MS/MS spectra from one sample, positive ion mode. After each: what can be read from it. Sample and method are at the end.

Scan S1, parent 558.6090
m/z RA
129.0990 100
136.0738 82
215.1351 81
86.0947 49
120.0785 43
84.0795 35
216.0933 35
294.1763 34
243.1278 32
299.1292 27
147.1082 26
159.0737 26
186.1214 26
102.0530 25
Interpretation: Small ions: 86.0947 C5H12N+, 84.0795 C5H10N+. Possible markers: 86.0947 (leucine or isoleucine immonium), 84.0795 (lysine or pipecolate immonium). No formula scored well. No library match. It comes off at 3.0 min.

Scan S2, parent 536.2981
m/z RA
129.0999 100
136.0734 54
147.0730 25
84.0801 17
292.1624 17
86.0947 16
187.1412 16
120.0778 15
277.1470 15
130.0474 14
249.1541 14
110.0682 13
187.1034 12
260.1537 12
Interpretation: Small ions: 86.0947 C5H12N+, 84.0801 C5H10N+. Possible markers: 86.0947 (leucine or isoleucine immonium), 84.0801 (lysine or pipecolate immonium). No formula scored well. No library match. It comes off at 3.1 min.

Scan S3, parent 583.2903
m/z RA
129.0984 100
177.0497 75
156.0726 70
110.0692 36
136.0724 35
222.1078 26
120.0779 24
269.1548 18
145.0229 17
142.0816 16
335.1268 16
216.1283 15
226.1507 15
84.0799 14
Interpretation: Small ions: 84.0799 C5H10N+. No formula scored well. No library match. It comes off at 3.2 min.

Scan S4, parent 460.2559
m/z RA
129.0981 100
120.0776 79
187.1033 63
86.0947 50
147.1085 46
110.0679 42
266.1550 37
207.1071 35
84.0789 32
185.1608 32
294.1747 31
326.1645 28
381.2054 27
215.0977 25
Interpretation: Small ions: 86.0947 C5H12N+, 84.0789 C5H10N+. Possible markers: 86.0947 (leucine or isoleucine immonium), 84.0789 (lysine or pipecolate immonium). No formula scored well. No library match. It comes off at 3.3 min.

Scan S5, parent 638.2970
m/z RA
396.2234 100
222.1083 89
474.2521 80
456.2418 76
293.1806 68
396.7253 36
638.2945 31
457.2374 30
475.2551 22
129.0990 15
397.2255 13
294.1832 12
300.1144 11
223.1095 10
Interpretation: No formula scored well. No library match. It comes off at 3.6 min.

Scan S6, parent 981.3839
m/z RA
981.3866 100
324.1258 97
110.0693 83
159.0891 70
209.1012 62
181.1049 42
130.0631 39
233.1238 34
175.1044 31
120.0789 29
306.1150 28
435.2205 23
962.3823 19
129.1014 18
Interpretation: No formula scored well. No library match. It comes off at 3.9 min.

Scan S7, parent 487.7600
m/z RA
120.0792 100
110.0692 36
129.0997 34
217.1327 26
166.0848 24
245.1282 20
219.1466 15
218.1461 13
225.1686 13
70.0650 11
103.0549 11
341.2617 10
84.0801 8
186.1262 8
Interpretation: Small ions: 103.0549 C8H7+, 84.0801 C5H10N+, 70.0650 C4H8N+. No formula scored well. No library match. It comes off at 4.1 min.

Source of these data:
Species: Solanum tuberosum
Acquired on: maXis
Preparation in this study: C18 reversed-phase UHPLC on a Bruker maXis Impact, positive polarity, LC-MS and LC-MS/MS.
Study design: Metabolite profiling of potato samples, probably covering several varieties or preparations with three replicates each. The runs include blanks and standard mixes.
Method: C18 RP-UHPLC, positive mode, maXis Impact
Project: Food potato 2018
